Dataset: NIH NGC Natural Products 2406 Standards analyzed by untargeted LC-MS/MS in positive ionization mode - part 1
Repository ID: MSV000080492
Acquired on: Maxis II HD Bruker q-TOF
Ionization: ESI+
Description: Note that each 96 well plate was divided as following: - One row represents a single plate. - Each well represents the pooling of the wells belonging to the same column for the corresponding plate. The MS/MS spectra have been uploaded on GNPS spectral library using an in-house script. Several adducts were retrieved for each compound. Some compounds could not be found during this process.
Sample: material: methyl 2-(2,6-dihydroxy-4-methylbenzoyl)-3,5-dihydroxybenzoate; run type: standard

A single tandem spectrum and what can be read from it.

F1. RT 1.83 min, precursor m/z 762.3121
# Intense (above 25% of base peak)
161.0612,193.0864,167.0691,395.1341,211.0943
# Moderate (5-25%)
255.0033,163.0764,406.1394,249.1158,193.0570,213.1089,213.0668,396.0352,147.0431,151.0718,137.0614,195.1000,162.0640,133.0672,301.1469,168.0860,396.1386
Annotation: Likely Syringin, COc1cc(C=CCO)cc(OC)c1OC1OC(CO)C(O)C(O)C1O or a close isomer (C17H24O9, [2M+NH4]+). Another ion of the same compound would help confirm this. Confidence 0.87.
Peaks:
  396.0352 C19H10NO9+
  395.1341 C19H23O9+
  211.0943 C11H15O4+
  195.1000 C11H15O3+
  193.0864 C11H13O3+
  168.0860 C5H14NO5+
  167.0691 C9H11O3+
  163.0764 C10H11O2+
  161.0612 C10H9O2+
  147.0431 C9H7O2+
  137.0614 C8H9O2+
